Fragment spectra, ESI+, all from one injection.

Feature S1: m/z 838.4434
183.149 <0.36> = C10H19N2O+, 230.113 <0.44>, 252.134 <0.17> = C12H18N3O3+, 337.223 <0.74>, 365.223 <0.43>, 366.223 <0.15>, 594.326 <0.55>, 595.326 <0.32>, 836.033 <0.15>, 838.445 <1.00> = C41H60N9O10+ (precursor)
Likely formula C41H59N9O10 ([M+H]+, ion C41H60N9O10+). This scan alone may not settle the call. RT = 178 s.
Structure candidates for C41H59N9O10 [M+H]+, most likely first: CCC(C)C(NC(=O)C1CCCN1C(=O)CNC(=O)C1CCCN1C(=O)C(Cc1ccccc1)NC(=O)C1CCCN1)C(=O)N1CCCC1C(=O)NC(CC(N)=O)C(=O)O (0.35); CC(C)CC(NC(=O)C1CCCN1C(=O)CNC(=O)C1CCCN1C(=O)C(Cc1ccccc1)NC(=O)C1CCCN1)C(=O)N1CCCC1C(=O)NC(CC(N)=O)C(=O)O (in silico) (0.03); none of these (0.62)

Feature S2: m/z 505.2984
136.074 <0.02>, 183.146 <0.03>, 229.108 <0.03>, 229.152 <1.00> = C11H21N2O3+, 230.154 <0.13>, 249.164 <0.06> = C19H21+, 250.163 <0.03>, 276.169 <0.02>, 376.165 <0.02>, 505.301 <0.12> = C26H41N4O6+ (precursor)
[M+H]+ of C26H40N4O6; a weak lead is CCC(C)C(NC(=O)C1CCCN1C(=O)C(NC(=O)C(N)Cc1ccc(O)cc1)C(C)CC)C(=O)O or something close to it. RT = 180 s.
Structure candidates for C26H40N4O6 [M+H]+, most likely first: CCC(C)C(NC(=O)C1CCCN1C(=O)C(NC(=O)C(N)Cc1ccc(O)cc1)C(C)CC)C(=O)O (0.38); CCC(C)C(NC(=O)C1CCCN1C(=O)C(CC(C)C)NC(=O)C(N)Cc1ccc(O)cc1)C(=O)O (in silico) (0.03); CCC(C)C(NC(=O)C(N)Cc1ccc(O)cc1)C(=O)N1CCCC1C(=O)NC(CC(C)C)C(=O)O (in silico) (0.03); none of these (0.56)

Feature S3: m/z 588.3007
199.107 <0.25> = C9H15N2O3+, 211.143 <0.23> = C11H19N2O2+, 217.135 <0.65> = C13H17N2O+, 227.099 <0.51> = C5H15N4O6+, 229.119 <0.25>, 245.127 <0.43> = C14H17N2O2+, 263.155 <0.29> = C18H19N2+, 344.182 <0.78>, 378.123 <0.36>, 588.301 <1.00> = C29H42N5O8+ (precursor)
Likely formula C29H41N5O8 ([M+H]+, ion C29H42N5O8+). This scan alone may not settle the call. RT = 176 s

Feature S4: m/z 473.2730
120.077 <0.02> = C3H10N3O2+, 126.055 <0.03> = C6H8NO2+, 217.134 <0.09> = C13H17N2O+, 218.135 <0.04>, 229.157 <0.06> = C16H21O+, 245.126 <0.09> = C14H17N2O2+, 279.167 <0.07>, 376.220 <0.05> = C20H30N3O4+ (C5H7NO lost), 377.214 <0.02> = C19H29N4O4+ (C6H8O lost), 473.274 <1.00> = C25H37N4O5+ (precursor)
Likely formula C25H36N4O5 ([M+H]+, ion C25H37N4O5+). Likely class: Polypeptides. This scan alone may not settle the call. RT = 186 s

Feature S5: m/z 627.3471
213.116 <0.26> = C5H17N4O5+, 217.129 <0.35> = C8H17N4O3+, 229.152 <0.53>, 230.150 <0.20> = C10H20N3O3+, 286.173 <0.25>, 337.219 <0.26>, 374.456 <0.22>, 383.229 <0.81>, 604.790 <0.22>, 627.348 <1.00> = C32H47N6O7+ (precursor)
Likely formula C32H46N6O7 ([M+H]+, ion C32H47N6O7+). RT = 188 s.
Structure candidates for C32H46N6O7 [M+H]+, most likely first: Isoleucine, L-prolyl-phenylalanyl-prolylglycyl-prolyl-, CCC(C)C(NC(=O)C1CCCN1C(=O)CNC(=O)C1CCCN1C(=O)C(Cc1ccccc1)NC(=O)C1CCCN1)C(=O)O (0.38); none of these (0.62)

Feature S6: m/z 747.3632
231.113 <0.21> = C13H15N2O2+, 233.131 <0.85> = C18H17+, 234.129 <0.31> = C17H16N+, 376.185 <1.00>, 377.197 <0.20>, 441.248 <0.19>, 456.939 <0.19>, 632.308 <0.51> = C34H42N5O7+, 633.313 <0.31>, 747.367 <0.52> = C39H51N6O9+ (precursor)
Likely formula C39H50N6O9 ([M+H]+, ion C39H51N6O9+). This scan alone may not settle the call. RT = 223 s

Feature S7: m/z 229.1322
160.100 <0.10>, 173.078 <0.06>, 213.103 <0.07> = C13H13N2O+ (CH4 lost), 214.107 <0.30>, 229.131 <1.00> = C14H17N2O+ (precursor)
Likely formula C14H16N2O ([M+H]+, ion C14H17N2O+). RT = 243 s.
Structure candidates for C14H16N2O [M+H]+, most likely first: 7-methoxy-1,2,3,4-tetrahydroacridin-9-amine, COc1ccc2nc3c(c(N)c2c1)CCCC3 (0.28); none of these (0.72)

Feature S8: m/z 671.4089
217.132 <0.13> = C13H17N2O+, 263.138 <0.07> = C14H19N2O3+, 279.171 <0.10>, 342.180 <0.05>, 360.189 <0.04>, 376.221 <0.08>, 377.215 <0.07>, 473.271 <1.00>, 474.277 <0.36>, 671.411 <0.49> = C35H55N6O7+ (precursor)
[M+H]+ of C35H54N6O7; a weak lead is CC(C)CC(NC(=O)C(Cc1ccccc1)NC(=O)C1CCCN1C(=O)C1CCCN1C(=O)C(NC(=O)C(N)C(C)C)C(C)C)C(=O)O or something close to it. Likely class: Polypeptides. RT = 211 s.
Structure candidates for C35H54N6O7 [M+H]+, most likely first: CC(C)CC(NC(=O)C(Cc1ccccc1)NC(=O)C1CCCN1C(=O)C1CCCN1C(=O)C(NC(=O)C(N)C(C)C)C(C)C)C(=O)O (0.55); CCC(C)C(NC(=O)C(Cc1ccccc1)NC(=O)C1CCCN1C(=O)C1CCCN1C(=O)C(NC(=O)C(N)C(C)C)C(C)C)C(=O)O (in silico) (0.05); none of these (0.40)

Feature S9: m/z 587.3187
211.134 <0.62>, 213.161 <0.22>, 215.138 <0.21> = C10H19N2O3+, 227.105 <0.21>, 246.138 <0.21>, 286.174 <1.00> = C13H24N3O4+, 344.177 <0.23> = C15H26N3O6+, 445.151 <0.23>, 512.280 <0.28> = C27H38N5O5+ (C2H5NO2 lost), 587.311 <0.56> = C29H43N6O7+ (precursor)
Likely formula C29H42N6O7 ([M+H]+, ion C29H43N6O7+). Likely class: Polypeptides. This scan alone may not settle the call. RT = 185 s.
Structure candidates for C29H42N6O7 [M+H]+, most likely first: CC(C)CC(NC(=O)C1CCCN1C(=O)C(Cc1ccccc1)NC(=O)C1CCCN1C(=O)CN)C(=O)NCC(=O)O (in silico) (0.10); CCC(C)C(NC(=O)C1CCCN1C(=O)C(Cc1ccccc1)NC(=O)C1CCCN1C(=O)CN)C(=O)NCC(=O)O (in silico) (0.05); none of these (0.85)

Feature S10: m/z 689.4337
183.153 <0.34>, 229.151 <0.70>, 251.155 <0.40>, 324.222 <0.34> = C12H30N5O5+, 365.173 <0.20>, 439.294 <0.32>, 468.464 <0.18>, 470.196 <0.17>, 584.276 <0.18>, 689.428 <1.00> = C34H57N8O7+ (precursor)
Likely formula C34H56N8O7 ([M+H]+, ion C34H57N8O7+). This scan alone may not settle the call. RT = 196 s.
Structure candidates for C34H56N8O7 [M+H]+, most likely first: CC(C)CC(NC(=O)C1CCCN1C(=O)C(CC(C)C)NC(=O)C1CCCN1C(=O)C(CC(C)C)NC(=O)C(N)Cc1cnc[nH]1)C(=O)O (0.25); none of these (0.75)

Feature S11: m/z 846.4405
119.085 <0.30> = C9H11+, 135.075 <0.03>, 281.142 <0.10>, 282.141 <0.03>, 415.210 <1.00> = C24H31O6+, 416.215 <0.26>, 432.236 <0.45> = C24H34NO6+, 433.240 <0.13>, 437.102 <0.03>, 437.192 <0.96>
Ion formula probably C48H64NO12+. This ion alone may not settle the call. RT = 313 s

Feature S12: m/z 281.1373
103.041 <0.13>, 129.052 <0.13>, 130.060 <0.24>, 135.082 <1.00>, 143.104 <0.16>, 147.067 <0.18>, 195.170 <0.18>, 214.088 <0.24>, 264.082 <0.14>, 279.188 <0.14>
Composition C15H21O5+; not identified further. This scan alone may not settle the call. Some main peaks are unassigned, so the spectrum may be mixed. RT = 313 s

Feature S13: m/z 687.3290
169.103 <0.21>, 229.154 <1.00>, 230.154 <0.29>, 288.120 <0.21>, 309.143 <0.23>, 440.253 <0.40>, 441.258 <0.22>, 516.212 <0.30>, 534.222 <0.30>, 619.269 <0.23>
Mass differences fit C5H8 to 619.269. No formula scored well. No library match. RT = 203 s

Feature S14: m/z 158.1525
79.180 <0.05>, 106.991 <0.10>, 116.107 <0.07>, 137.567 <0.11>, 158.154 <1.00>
Ion formula probably C9H20NO+. This scan alone may not settle the call. RT = 262 s

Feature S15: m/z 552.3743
183.150 <0.07> = C10H19N2O+, 211.142 <0.21>, 212.145 <0.04>, 229.155 <0.54>, 230.159 <0.08>, 324.233 <0.10> = C15H34NO6+, 329.185 <0.04>, 342.239 <0.07>, 403.254 <0.04>, 552.372 <1.00> = C28H50N5O6+ (precursor)
Likely formula C28H49N5O6 ([M+H]+, ion C28H50N5O6+). RT = 211 s.
Structure candidates for C28H49N5O6 [M+H]+, most likely first: CC(C)CC(N)C(=O)N1CCCC1C(=O)NC(CC(C)C)C(=O)N1CCCC1C(=O)NC(CC(C)C)C(=O)O (0.15); CCC(C)C(N)C(=O)N1CCCC1C(=O)NC(C(=O)N1CCCC1C(=O)NC(C(=O)O)C(C)CC)C(C)CC (in silico) (0.03); none of these (0.82)

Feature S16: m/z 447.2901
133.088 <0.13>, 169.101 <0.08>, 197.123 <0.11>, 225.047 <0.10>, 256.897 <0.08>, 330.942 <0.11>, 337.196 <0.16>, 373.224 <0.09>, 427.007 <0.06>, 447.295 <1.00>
Ion formula probably C21H44NaO8+. This ion alone may not settle the call. RT = 243 s

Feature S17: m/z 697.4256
167.120 <0.13>, 197.099 <0.10>, 245.130 <0.15> = C19H17+, 279.175 <0.10>, 358.212 <0.10>, 473.275 <1.00>, 474.277 <0.35>, 475.314 <0.07>, 575.145 <0.07>, 616.791 <0.07>
Likely formula C37H56N6O7 ([M+H]+, ion C37H57N6O7+). Likely class: Polypeptides. This scan alone may not settle the call. RT = 259 s

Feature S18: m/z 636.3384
233.128 <1.00> = C13H17N2O2+, 233.168 <0.19>, 234.126 <0.20> = C17H16N+, 261.120 <0.71>, 261.157 <0.50>, 376.184 <0.79>, 376.213 <0.30>, 377.192 <0.20>, 521.284 <0.22>, 636.339 <0.58> = C34H46N5O7+ (precursor)
Likely formula C34H45N5O7 ([M+H]+, ion C34H46N5O7+). This scan alone may not settle the call. RT = 190 s.
Structure candidates for C34H45N5O7 [M+H]+, most likely first: CC(C)CC(NC(=O)C(N)Cc1ccccc1)C(=O)N1CCCC1C(=O)NC(Cc1ccc(O)cc1)C(=O)N1CCCC1C(=O)O (in silico) (0.05); CCC(C)C(NC(=O)C(N)Cc1ccccc1)C(=O)N1CCCC1C(=O)NC(Cc1ccc(O)cc1)C(=O)N1CCCC1C(=O)O (in silico) (0.05); none of these (0.90)

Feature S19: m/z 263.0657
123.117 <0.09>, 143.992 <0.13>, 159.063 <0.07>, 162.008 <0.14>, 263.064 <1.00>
Composition C15H12NaO3+; not identified further. This ion alone may not settle the call. RT = 289 s

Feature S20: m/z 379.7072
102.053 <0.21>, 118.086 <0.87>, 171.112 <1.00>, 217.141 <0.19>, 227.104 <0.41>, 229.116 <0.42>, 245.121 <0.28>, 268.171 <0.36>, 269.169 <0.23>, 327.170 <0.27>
Low-mass fragments fit 118.086 C5H12NO2+, 102.053 C4H8NO2+. No formula scored well. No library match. RT = 192 s

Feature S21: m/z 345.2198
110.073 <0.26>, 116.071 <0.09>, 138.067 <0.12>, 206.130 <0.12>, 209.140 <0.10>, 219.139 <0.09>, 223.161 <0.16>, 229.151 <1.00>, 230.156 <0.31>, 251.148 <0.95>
Low-mass fragments fit 116.071 C5H10NO2+. Tentative formulas, best first: C17H33N2O3S+, score 0.18. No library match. RT = 194 s

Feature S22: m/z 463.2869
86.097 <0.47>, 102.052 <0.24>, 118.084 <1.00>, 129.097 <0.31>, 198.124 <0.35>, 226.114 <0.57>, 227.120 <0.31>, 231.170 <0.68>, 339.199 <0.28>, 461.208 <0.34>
Low-mass fragments fit 118.084 C5H12NO2+, 86.097 C5H12N+. No formula scored well. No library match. RT = 184 s

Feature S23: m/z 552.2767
118.087 <0.09> = C5H12NO2+, 166.083 <0.14>, 261.116 <0.11>, 268.166 <0.09>, 314.133 <0.11>, 331.155 <0.09>, 343.147 <0.09>, 439.191 <0.29>, 440.192 <0.13>, 552.279 <1.00> = C27H39N5NaO6+ (precursor)
Likely formula C27H39N5O6 ([M+Na]+, ion C27H39N5NaO6+). This scan alone may not settle the call. RT = 193 s.
Structure candidates for C27H39N5O6 [M+Na]+, most likely first: CCC(C)C(NC(=O)C1CCCN1C(=O)C(Cc1ccccc1)NC(=O)C1CCCN1C(=O)CN)C(=O)O (0.39); CC(C)CC(NC(=O)C1CCCN1C(=O)C(Cc1ccccc1)NC(=O)C1CCCN1C(=O)CN)C(=O)O (0.09); none of these (0.52)

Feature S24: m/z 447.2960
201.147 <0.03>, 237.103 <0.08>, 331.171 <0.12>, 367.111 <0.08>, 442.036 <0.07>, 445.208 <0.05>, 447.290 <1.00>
Ion formula probably C21H44NaO8+. This ion alone may not settle the call. RT = 244 s

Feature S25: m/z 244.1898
97.063 <0.06> = C6H9O+, 111.077 <0.07>, 125.097 <0.06> = C8H13O+, 163.150 <0.12>, 173.131 <0.08> = C13H17+ (H9NO3 lost), 181.099 <0.07>, 225.163 <0.07>, 226.179 <1.00> = C13H24NO2+ (H2O lost), 227.194 <0.11>, 244.190 <0.13> = C13H26NO3+ (precursor)
Likely formula C13H25NO3 ([M+H]+, ion C13H26NO3+). RT = 244 s.
Structure candidates for C13H25NO3 [M+H]+, most likely first: N-Undecanoylglycine, CCCCCCCCCCC(=O)NCC(=O)O (0.16); none of these (0.84)

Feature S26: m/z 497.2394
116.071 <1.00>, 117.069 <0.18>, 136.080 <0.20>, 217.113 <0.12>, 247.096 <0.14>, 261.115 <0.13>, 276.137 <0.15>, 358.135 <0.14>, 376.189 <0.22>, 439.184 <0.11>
Low-mass fragments fit 116.071 C5H10NO2+. No formula scored well. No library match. RT = 196 s

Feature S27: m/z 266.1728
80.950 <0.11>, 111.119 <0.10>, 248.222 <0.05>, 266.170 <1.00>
Composition C13H25NNaO3+; not identified further. This ion alone may not settle the call. RT = 244 s

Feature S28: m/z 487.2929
125.067 <0.17>, 132.082 <0.18>, 215.140 <0.43>, 238.214 <0.11> = C15H28NO+, 245.167 <0.36> = C15H21N2O+, 246.172 <0.08>, 273.159 <0.20> = C16H21N2O2+, 377.052 <0.09>, 417.201 <0.11>, 487.289 <1.00> = C26H39N4O5+ (precursor)
Ion formula probably C26H39N4O5+. This scan alone may not settle the call. RT = 225 s

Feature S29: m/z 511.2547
133.967 <0.20>, 227.029 <0.27> = C8H7N2O6+, 227.120 <0.36>, 255.106 <0.50> = C10H15N4O4+, 279.177 <0.27>, 283.109 <1.00> = C16H15N2O3+, 284.113 <0.41>, 380.170 <0.31>, 445.891 <0.24>, 456.991 <0.26>
Likely formula C27H34N4O6 ([M+H]+, ion C27H35N4O6+). This scan alone may not settle the call. RT = 233 s

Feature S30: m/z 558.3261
104.041 <0.04>, 126.040 <0.05>, 171.136 <0.04>, 195.114 <0.06> = C15H15+, 263.139 <0.36>, 264.141 <0.10>, 360.190 <1.00>, 361.197 <0.21>, 446.185 <0.04>, 556.277 <0.06>
[M+H]+ of C29H43N5O6; a weak lead is CC(C)C(N)C(=O)NC(C(=O)N1CCCC1C(=O)N1CCCC1C(=O)NC(Cc1ccccc1)C(=O)O)C(C)C or something close to it. Likely class: Polypeptides. This scan alone may not settle the call. RT = 182 s.
Structure candidates for C29H43N5O6 [M+H]+, most likely first: CC(C)C(N)C(=O)NC(C(=O)N1CCCC1C(=O)N1CCCC1C(=O)NC(Cc1ccccc1)C(=O)O)C(C)C (0.62); none of these (0.38)

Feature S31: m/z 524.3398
136.075 <0.35> = C8H10NO+, 169.135 <0.40>, 185.161 <0.29>, 197.132 <0.23> = C15H17+, 204.066 <0.28> = C11H10NO3+, 217.080 <0.26> = C8H13N2O5+, 225.938 <0.28>, 312.193 <1.00> = C15H26N3O4+, 313.191 <0.24>, 409.286 <0.47>
Ion formula probably C26H46N5O6+. This scan alone may not settle the call. RT = 176 s.
Structure candidates for C26H45N5O6 [M+H]+, most likely first: CC(C)CC(NC(=O)C(N)C(C)C)C(=O)N1CCCC1C(=O)NC(C(=O)N1CCCC1C(=O)O)C(C)C (0.13); CC(C)CC(NC(=O)C(NC(=O)C1CCCN1C(=O)C(N)C(C)C)C(C)C)C(=O)N1CCCC1C(=O)O (0.04); CCC(C)C(N)C(=O)NC(C(=O)N1CCCC1C(=O)NC(C(=O)N1CCCC1C(=O)O)C(C)C)C(C)C (in silico) (0.04); none of these (0.79)

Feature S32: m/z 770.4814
169.133 <0.18> = C9H17N2O+, 205.088 <0.09>, 299.226 <0.10>, 300.161 <0.08>, 473.277 <1.00>, 474.272 <0.31>, 639.297 <0.10>, 639.397 <0.09>, 654.330 <0.08>, 690.843 <0.08>
Likely formula C40H63N7O8 ([M+H]+, ion C40H64N7O8+). Likely class: Polypeptides. This scan alone may not settle the call. RT = 225 s.
Structure candidates for C40H63N7O8 [M+H]+, most likely first: CC(C)CC(NC(=O)C(Cc1ccccc1)NC(=O)C1CCCN1C(=O)C1CCCN1C(=O)C(NC(=O)C(NC(=O)C(N)C(C)C)C(C)C)C(C)C)C(=O)O (in silico) (0.13); none of these (0.87)

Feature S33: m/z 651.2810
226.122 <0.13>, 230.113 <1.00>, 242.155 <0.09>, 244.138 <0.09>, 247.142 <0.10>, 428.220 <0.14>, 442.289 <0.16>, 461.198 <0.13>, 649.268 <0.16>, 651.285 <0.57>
Tentative formulas, best first: C40H40N2NaO5+, score 0.25. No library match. RT = 188 s

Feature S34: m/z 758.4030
199.107 <1.00> = C9H15N2O3+, 215.147 <0.45>, 216.136 <0.54>, 217.133 <0.46> = C13H17N2O+, 227.109 <0.59>, 268.165 <0.86> = C13H22N3O3+, 269.169 <0.49>, 344.183 <0.76>, 406.241 <0.45>, 752.930 <0.51>
Likely formula C37H55N7O10 ([M+H]+, ion C37H56N7O10+). This scan alone may not settle the call. RT = 193 s.
Structure candidates for C37H55N7O10 [M+H]+, most likely first: CC(NC(=O)C(N)C(C)C)C(=O)N1CCCC1C(=O)NC(Cc1ccccc1)C(=O)N1CCCC1C(=O)NC(CCC(=O)O)C(=O)NC(C(=O)O)C(C)C (in silico) (0.16); none of these (0.84)

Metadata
Source: Staphylococcus aureus
Instrument: maXis
Extract: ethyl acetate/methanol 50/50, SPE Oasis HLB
Material: bacterial isolate extract
Clinical group: atopic dermatitis
Dataset: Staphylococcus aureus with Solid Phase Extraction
